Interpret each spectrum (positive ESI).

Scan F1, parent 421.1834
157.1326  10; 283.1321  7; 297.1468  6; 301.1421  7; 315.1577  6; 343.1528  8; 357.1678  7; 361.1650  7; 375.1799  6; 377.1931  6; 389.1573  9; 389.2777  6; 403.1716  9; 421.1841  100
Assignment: Ion C22H29O8+, likely [M+H]+ of C22H28O8; structure open. It comes off at 6.3 min.

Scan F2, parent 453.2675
201.1110  7 "C10H17O4+"; 215.1264  92 "C11H19O4+"; 229.1420  100 "C12H21O4+"; 283.1314  6; 315.1205  8; 343.1153  7; 357.1685  7; 361.1298  6; 375.1424  6; 407.1774  6; 421.1462  8; 435.1701  6; 435.2129  6; 435.3300  7
Assignment: Best ion formula, uncertain: C21H41O10+. Another ion of the same compound would help confirm this. It comes off at 6.4 min.

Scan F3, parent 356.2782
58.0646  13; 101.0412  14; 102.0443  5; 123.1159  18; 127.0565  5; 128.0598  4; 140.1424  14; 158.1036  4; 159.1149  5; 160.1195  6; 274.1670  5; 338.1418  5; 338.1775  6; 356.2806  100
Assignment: By mass alone: 140.1424 C9H18N+, 123.1159 C9H15+, 58.0646 C3H8N+. It comes off at 6.5 min.

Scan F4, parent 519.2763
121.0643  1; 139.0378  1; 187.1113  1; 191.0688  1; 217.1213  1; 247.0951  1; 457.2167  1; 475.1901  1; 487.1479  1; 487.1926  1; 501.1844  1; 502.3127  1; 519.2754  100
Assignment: Best ion formula, uncertain: C23H44NaO11+. Another ion of the same compound would help confirm this. It comes off at 6.5 min.

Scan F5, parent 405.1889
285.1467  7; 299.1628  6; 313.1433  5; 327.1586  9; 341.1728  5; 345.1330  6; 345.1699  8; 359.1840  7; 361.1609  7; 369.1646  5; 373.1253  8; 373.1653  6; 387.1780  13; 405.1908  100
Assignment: Neutral losses: H2O to 387.1780, CH2O2 + H2O to 341.1728. It comes off at 6.5 min.

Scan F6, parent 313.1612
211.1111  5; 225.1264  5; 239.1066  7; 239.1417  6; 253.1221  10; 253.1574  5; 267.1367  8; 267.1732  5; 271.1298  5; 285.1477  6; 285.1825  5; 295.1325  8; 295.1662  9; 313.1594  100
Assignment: Best ion formula, uncertain: C14H26NaO6+. Another ion of the same compound would help confirm this. It comes off at 6.5 min.

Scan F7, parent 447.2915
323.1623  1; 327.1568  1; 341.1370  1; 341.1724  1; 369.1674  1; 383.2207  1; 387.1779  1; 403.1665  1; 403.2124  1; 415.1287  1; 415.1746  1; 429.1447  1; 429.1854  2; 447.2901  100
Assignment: Composition C21H44NaO8+; not identified further. Another ion of the same compound would help confirm this. It comes off at 6.5 min.

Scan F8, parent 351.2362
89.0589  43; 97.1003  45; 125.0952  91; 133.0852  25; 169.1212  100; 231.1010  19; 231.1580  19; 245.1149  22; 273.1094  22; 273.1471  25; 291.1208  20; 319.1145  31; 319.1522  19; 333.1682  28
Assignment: Ion C17H35O7+, likely [M+H]+ of C17H34O7; structure open. It comes off at 6.6 min.

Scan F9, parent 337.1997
97.0275  13 "C5H5O2+"; 129.0538  7 "C6H9O3+"; 151.0744  20 "C9H11O2+"; 189.1264  7 "C13H17O+"; 207.1367  9 "C13H19O2+"; 235.1312  84 "C14H19O3+"; 245.1147  6; 259.1307  7 "C16H19O3+"; 291.1562  6 "C17H23O4+"; 305.1370  6; 305.1726  13 "C18H25O4+"; 319.1574  9; 319.1833  8; 337.1984  100 "C19H29O5+ precursor"
Assignment: Ion C19H29O5+, likely [M+H]+ of C19H28O5; structure open. It comes off at 6.6 min.

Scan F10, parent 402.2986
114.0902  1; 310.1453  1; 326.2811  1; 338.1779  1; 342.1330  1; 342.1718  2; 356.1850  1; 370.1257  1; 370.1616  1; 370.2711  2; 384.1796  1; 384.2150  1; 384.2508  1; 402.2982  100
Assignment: Best ion formula, uncertain: C25H40NO3+. A better scan would help confirm this. It comes off at 6.6 min.

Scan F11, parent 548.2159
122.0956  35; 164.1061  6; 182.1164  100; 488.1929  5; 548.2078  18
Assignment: Formula candidates: C20H38NO16+ 0.78; C33H30N3O5+ 0.18. Under C20H38NO16+: peaks explained: 488.1929 C18H34NO14+, 182.1164 C10H16NO2+, 164.1061 C10H14NO+, 122.0956 C8H12N+. It comes off at 6.7 min.

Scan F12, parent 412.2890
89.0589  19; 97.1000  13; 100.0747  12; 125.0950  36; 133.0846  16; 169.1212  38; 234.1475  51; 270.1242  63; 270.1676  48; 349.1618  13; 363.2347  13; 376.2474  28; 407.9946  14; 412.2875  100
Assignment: Composition C19H42NO8+; not identified further. A better scan would help confirm this. It comes off at 6.7 min.

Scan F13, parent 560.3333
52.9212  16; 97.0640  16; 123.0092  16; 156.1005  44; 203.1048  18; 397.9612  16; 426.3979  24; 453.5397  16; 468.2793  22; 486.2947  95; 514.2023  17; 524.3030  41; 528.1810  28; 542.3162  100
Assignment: By mass alone: 156.1005 C8H14NO2+, 97.0640 C6H9O+. It comes off at 6.7 min.

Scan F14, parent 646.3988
86.0956  4; 89.0586  14 "C4H9O2+"; 95.0483  4 "C6H7O+"; 104.1064  4; 133.0848  20 "C6H13O3+"; 184.0721  18 "C9H12O4+•"; 215.1262  100 "C11H19O4+"; 223.7494  4; 229.1418  33 "C12H21O4+"; 346.1290  4; 412.1695  4; 506.0845  4; 513.2336  4; 641.4306  5
Assignment: Ion C29H60NO14+, likely [M+NH4]+ of C29H56O14; structure open. A better scan would help confirm this. It comes off at 6.7 min.
Ranked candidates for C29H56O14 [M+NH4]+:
- COC(=O)CCCCCCC(=O)OCCOCCOCCOCCOCCOCCOCCOCCOCCOCCO (in silico) 0.07
- O=C(O)CCCCCCCC(=O)OCCOCCOCCOCCOCCOCCOCCOCCOCCOCCO (in silico) 0.03
- none of these 0.90

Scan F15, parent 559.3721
523.3492  1 "C32H47N2O4+"; 541.3602  25 "C32H49N2O5+"; 542.3633  14; 543.3661  2; 559.3702  100 "C32H51N2O6+ precursor"
Assignment: Best ion formula, uncertain: C32H51N2O6+. It comes off at 6.7 min.
Ranked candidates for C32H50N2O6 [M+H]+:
- CC1CC(C)CC(C)C(O)C(C#N)=CC=CCC(C2CCCC2C(=O)N2CCOCC2)OC(=O)CC(O)C(C)C1 0.12
- CC1(C)CC(C(CC(=O)O)NC(=O)CON=C2C=C3CCC4C(CCC5(C)C4CCC5(C)O)C3(C)CC2)CCO1 0.04
- none of these 0.84

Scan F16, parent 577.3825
154.8906  1; 163.0755  1; 170.1531  3 "C10H20NO+"; 193.0855  1; 328.1355  1; 437.2986  5 "C24H41N2O5+"; 461.3356  2 "C27H45N2O4+"; 527.1790  1; 541.2734  1; 541.3575  2; 559.2374  1; 559.3716  19 "C32H51N2O6+"; 560.3782  2 "C32H52N2O6+•"; 577.3810  100 "C32H53N2O7+ precursor"
Assignment: Best ion formula, uncertain: C32H53N2O7+. It comes off at 6.8 min.

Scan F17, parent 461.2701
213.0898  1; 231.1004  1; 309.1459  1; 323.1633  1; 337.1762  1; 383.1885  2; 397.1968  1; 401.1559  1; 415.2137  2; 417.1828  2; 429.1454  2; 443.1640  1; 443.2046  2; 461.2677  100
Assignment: Best ion formula, uncertain: C21H42NaO9+. A better scan would help confirm this. It comes off at 6.8 min.

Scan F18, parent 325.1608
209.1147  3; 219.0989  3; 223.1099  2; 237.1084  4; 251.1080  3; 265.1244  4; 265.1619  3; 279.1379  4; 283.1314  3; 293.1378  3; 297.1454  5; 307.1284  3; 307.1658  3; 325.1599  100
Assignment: Best ion formula, uncertain: C15H26NaO6+. A better scan would help confirm this. It comes off at 6.8 min.

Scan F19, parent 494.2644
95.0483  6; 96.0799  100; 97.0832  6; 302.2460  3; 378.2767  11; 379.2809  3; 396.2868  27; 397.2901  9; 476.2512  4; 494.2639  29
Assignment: Neutral losses: H3PO4 to 396.2868. By mass alone: 96.0799 C6H10N+, 95.0483 C6H7O+. It comes off at 6.8 min.

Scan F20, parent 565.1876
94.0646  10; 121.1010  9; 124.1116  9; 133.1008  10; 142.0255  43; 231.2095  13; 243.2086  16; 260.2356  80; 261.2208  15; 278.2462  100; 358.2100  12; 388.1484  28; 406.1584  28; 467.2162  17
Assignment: By mass alone: 124.1116 C8H14N+, 94.0646 C6H8N+. It comes off at 6.8 min.

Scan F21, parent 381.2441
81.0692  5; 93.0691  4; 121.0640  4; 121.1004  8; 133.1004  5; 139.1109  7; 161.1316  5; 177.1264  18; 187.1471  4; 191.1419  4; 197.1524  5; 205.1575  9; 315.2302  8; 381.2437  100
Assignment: Formula candidates: C22H37O3S+ 0.64. Under C22H37O3S+: main product ions: 315.2302 C21H31O2+, 205.1575 C14H21O+, 197.1524 C12H21O2+, 191.1419 C13H19O+, 187.1471 C14H19+, 177.1264 C12H17O+, 161.1316 C12H17+, 139.1109 C9H15O+, 133.1004 C10H13+, 121.1004 C9H13+, 121.0640 C8H9O+, 93.0691 C7H9+, 81.0692 C6H9+. It comes off at 6.9 min.

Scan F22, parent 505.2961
119.0851  3 "C9H11+"; 135.0801  2 "C9H11O+"; 137.0956  2 "C9H13O+"; 167.0688  3 "C9H11O3+"; 177.0896  2 "C11H13O2+"; 187.1114  2 "C13H15O+"; 219.1003  2 "C13H15O3+"; 381.1673  3; 427.1728  3; 461.2101  4; 469.2197  2; 473.1695  5; 487.2236  5; 505.2970  100 "C23H46NaO10+ precursor"
Assignment: Ion C23H46NaO10+, likely [M+Na]+ of C23H46O10; structure open. Another ion of the same compound would help confirm this. It comes off at 6.9 min.

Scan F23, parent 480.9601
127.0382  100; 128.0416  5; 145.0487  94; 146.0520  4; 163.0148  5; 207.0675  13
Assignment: By mass alone: 145.0487 C6H9O4+, 127.0382 C6H7O3+. It comes off at 6.9 min.

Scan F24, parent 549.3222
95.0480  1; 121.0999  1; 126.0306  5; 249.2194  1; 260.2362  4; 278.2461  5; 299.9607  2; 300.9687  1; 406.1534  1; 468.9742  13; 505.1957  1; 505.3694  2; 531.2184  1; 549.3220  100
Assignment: Composition C25H50NaO11+; not identified further. Another ion of the same compound would help confirm this. It comes off at 6.9 min.

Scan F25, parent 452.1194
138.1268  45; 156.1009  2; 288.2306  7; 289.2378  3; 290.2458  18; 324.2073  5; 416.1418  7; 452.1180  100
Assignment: Neutral losses: HCl to 416.1418. By mass alone: 138.1268 C9H16N+. It comes off at 7.0 min.

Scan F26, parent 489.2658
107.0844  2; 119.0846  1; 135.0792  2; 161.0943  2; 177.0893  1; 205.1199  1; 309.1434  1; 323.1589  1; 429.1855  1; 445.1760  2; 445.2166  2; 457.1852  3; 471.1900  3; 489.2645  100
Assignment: Composition C22H42NaO10+; not identified further. Another ion of the same compound would help confirm this. It comes off at 7.0 min.

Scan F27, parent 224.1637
164.1058  3 "C10H14NO+"; 206.1526  32 "C13H20NO+"; 224.1630  100 "C13H22NO2+ precursor"
Assignment: Ion C13H22NO2+, likely [M+H]+ of C13H21NO2; structure open. It comes off at 7.1 min.

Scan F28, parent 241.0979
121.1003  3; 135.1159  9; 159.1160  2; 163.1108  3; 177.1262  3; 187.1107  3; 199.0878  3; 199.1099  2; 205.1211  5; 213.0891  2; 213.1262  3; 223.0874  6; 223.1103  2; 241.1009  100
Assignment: Neutral losses: H2O to 223.0874, HCl to 205.1211, C2H2O to 199.0878. By mass alone: 163.1108 C11H15O+, 159.1160 C12H15+, 135.1159 C10H15+, 121.1003 C9H13+. It comes off at 7.1 min.

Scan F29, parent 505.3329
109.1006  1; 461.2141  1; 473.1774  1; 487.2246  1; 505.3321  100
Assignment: Composition C24H50NaO9+; not identified further. Another ion of the same compound would help confirm this. It comes off at 7.2 min.

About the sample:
Source given for the study: environmental samples
Acquired on: LTQ Orbitrap Elite
Study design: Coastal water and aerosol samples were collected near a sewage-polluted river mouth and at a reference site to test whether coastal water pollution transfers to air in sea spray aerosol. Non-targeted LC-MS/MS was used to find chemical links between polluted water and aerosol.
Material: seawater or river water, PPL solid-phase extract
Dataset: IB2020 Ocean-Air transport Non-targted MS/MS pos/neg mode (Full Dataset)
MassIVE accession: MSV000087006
